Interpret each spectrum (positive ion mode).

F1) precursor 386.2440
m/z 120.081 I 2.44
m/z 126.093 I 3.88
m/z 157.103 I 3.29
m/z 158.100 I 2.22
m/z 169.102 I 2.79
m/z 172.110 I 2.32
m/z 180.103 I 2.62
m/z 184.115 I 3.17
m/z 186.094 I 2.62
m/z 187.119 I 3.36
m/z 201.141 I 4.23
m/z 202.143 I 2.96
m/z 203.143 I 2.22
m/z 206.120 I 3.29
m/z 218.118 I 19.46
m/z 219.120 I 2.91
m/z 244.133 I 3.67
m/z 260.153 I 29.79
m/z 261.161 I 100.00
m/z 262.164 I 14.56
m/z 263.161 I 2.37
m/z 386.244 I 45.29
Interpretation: Candidate ion formulas, none certain: C22H32N3O3+ (score 0.45, explains 58%). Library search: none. RT = 262 s

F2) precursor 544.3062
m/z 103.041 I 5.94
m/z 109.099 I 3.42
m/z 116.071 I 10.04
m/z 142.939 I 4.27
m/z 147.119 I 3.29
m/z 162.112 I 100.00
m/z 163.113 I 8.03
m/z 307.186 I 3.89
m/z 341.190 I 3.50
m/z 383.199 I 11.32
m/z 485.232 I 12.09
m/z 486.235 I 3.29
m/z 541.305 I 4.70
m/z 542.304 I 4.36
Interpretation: Mass differences fit C3H9N to 485.232. Fragments with one fitting formula: 116.071 C5H10NO2+. Formula: undetermined. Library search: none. RT = 323 s

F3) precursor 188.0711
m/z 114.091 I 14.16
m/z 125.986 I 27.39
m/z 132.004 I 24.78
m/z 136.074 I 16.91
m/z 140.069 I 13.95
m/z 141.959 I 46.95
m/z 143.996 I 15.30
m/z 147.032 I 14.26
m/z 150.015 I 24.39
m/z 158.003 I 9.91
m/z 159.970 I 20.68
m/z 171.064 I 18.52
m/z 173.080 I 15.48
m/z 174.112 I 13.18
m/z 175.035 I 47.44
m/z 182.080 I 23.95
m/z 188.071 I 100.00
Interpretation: Ion formula C11H10NO2+; adduct and structure open. This scan alone may not settle the call. Much of the strong signal is not assigned to this ion. RT = 55 s

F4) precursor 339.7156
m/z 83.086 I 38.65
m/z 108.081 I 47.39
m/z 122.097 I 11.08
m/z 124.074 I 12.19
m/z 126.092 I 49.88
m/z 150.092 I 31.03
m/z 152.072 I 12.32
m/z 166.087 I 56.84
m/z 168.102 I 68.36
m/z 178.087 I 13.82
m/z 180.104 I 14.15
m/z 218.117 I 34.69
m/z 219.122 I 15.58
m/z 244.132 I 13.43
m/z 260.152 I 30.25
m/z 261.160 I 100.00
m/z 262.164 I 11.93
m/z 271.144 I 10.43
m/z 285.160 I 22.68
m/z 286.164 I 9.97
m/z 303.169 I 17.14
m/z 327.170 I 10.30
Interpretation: Fragments with one fitting formula: 126.092 C7H12NO+, 122.097 C8H12N+, 108.081 C7H10N+, 83.086 C6H11+. Formula: undetermined. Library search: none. RT = 259 s

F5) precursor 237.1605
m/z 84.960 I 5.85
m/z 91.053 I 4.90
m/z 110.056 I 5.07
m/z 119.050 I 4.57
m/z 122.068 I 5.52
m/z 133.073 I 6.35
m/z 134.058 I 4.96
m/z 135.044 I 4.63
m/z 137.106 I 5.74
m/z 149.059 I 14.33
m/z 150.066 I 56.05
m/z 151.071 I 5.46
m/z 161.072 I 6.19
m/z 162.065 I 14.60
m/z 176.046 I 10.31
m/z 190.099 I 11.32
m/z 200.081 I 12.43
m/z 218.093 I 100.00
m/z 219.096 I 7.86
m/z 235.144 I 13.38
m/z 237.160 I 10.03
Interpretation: Ion formula probably C13H21N2O2+. This scan alone may not settle the call. Much of the strong signal is not assigned to this ion. RT = 56 s

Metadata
Organism or sample type: Homo sapiens
Mass spectrometer: maXis
Preparation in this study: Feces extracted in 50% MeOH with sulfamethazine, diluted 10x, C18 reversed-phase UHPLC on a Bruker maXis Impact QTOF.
Sample metadata: clinical group: HIV infection with opioid and methamphetamine addiction; material: feces; treatment: no buffer; method: C18 RP-UHPLC, Bruker maXis Impact; extract: 50% methanol
Data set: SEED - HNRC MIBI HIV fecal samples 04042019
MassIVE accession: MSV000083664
